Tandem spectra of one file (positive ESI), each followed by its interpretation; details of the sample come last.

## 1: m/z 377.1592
**Big peaks** 377.1613 [C20H25O7+ precursor] 359.1505
**Mid-size peaks** 341.1390 [C20H21O5+] 331.1541 [C19H23O5+] 313.1432 [C19H21O4+] 295.1329 [C19H19O3+] 285.1483 [C18H21O3+] 271.1330 [C17H19O3+] 267.1381 [C18H19O2+] 253.1228 [C17H17O2+]
-> C20H25O7+; most likely C20H24O7 as [M+H]+. No structure assigned. Observed at 5.2 min.
Structure candidates for C20H24O7 [M+H]+, most likely first: Ailanthone, C=C1C(O)C2(O)OCC34C(CC5C(C)=CC(=O)C(O)C5(C)C23)OC(=O)CC14 7%; CC1C(=O)OC2CC34C5CC(C(C)(C)C)C36CC(=O)OC6OC4(C(=O)O5)C21 5%; Shinjudilactone, CC1=CC(=O)C(O)C2(C)C1CC1OC(=O)CC3C(C)C4(O)C(=O)OCC13C42 5%; other 83%

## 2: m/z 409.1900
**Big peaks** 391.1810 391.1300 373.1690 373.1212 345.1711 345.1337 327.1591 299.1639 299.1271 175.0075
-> Reads as calcium adduct ion (CaC17H36NO5Cl+). Observed at 5.4 min.

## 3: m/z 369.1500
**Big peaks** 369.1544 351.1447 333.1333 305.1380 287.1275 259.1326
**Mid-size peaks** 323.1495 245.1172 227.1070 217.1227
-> No confident formula. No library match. Observed at 5.1 min.

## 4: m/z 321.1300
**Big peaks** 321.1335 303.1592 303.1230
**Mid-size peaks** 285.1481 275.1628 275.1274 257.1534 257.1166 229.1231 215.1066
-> No confident formula. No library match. Observed at 5.2 min.

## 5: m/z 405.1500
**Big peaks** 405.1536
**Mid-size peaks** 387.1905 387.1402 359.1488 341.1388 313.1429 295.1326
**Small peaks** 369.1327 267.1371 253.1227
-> Likely metal adduct ion. Observed at 5.2 min.

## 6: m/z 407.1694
**Big peaks** 407.1716 [C21H27O8+ precursor] 389.1611
**Mid-size peaks** 371.1491 [C21H23O6+] 343.1548 [C20H23O5+] 343.1176 [C19H19O6+] 325.1440 [C20H21O4+] 297.1483 [C19H21O3+] 283.1324 [C18H19O3+] 269.1520 255.1381 [C17H19O2+]
-> C21H27O8+; most likely C21H26O8 as [M+H]+. No structure assigned. Observed at 5.0 min.

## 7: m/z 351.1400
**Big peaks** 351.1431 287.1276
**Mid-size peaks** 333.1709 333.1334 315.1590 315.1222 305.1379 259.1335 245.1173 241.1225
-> No confident formula. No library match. Observed at 5.3 min.

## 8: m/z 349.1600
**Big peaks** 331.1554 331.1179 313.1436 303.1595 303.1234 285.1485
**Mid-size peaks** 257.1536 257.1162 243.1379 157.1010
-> No confident formula. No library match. Observed at 5.1 min.

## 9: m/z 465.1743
**Big peaks** 465.1764 [C23H29O10+ precursor] 447.1610
**Mid-size peaks** 447.3452 429.1482 401.1589 [C22H25O7+] 383.1488 [C22H23O6+] 373.1650 [C21H25O6+] 355.1539 [C21H23O5+] 295.1328 [C19H19O3+] 95.0492 [C6H7O+]
-> The ion is C23H29O10+. This scan alone may not settle the call. Observed at 5.1 min.

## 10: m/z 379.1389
**Big peaks** 379.1374 [C19H23O8+ precursor] 361.1661 315.1594
**Mid-size peaks** 361.1286 [C19H21O7+] 343.1546 333.1332 [C18H21O6+] 315.1222 [C18H19O5+] 297.1478 255.1380 [C17H19O2+] 241.1216 [C16H17O2+]
-> The ion is C19H23O8+. Observed at 5.3 min.

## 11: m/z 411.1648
**Big peaks** 411.1631 [C20H27O9+ precursor] 393.1532 [C20H25O8+] 375.1444 [C20H23O7+] 365.1614 347.1495 [C19H23O6+] 329.1389 [C19H21O5+] 301.1430 [C18H21O4+] 287.1274 [C17H19O4+]
**Mid-size peaks** 283.1325 [C18H19O3+] 173.0961 [C12H13O+]
-> Likely Bruceine D, CC1=CC(=O)C(O)C2(C)C1CC1OC(=O)C(O)C3(O)C4(C)OCC13C2C(O)C4O or a close isomer (C20H26O9, [M+H]+). Observed at 5.1 min.

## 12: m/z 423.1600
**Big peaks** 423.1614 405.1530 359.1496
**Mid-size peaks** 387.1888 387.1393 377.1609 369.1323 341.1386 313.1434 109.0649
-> Reads as calcium adduct ion (CaC16H33NO7S+). This scan alone may not settle the call. Observed at 5.2 min.

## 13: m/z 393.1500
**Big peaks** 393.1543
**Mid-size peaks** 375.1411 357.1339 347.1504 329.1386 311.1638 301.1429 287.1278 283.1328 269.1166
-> Reads as calcium adduct ion (CaC15H31NO6S+). Observed at 5.3 min.

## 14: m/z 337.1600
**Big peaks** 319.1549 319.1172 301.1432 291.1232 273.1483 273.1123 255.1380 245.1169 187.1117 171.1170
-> Reads as calcium adduct ion (CaC13H31NO4S+). Observed at 5.1 min.

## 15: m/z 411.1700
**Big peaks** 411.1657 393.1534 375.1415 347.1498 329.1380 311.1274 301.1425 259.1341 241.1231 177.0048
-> Reads as calcium adduct ion (CaC14H33N3O6S+). Observed at 5.2 min.

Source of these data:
Source given for the study: environmental samples
MS platform: Q Exactive
Sample metadata: method: C18 reverse phase, positive ESI, Q Exactive; extract: PPL solid-phase extraction, methanol elution; material: seawater dissolved organic matter
Title: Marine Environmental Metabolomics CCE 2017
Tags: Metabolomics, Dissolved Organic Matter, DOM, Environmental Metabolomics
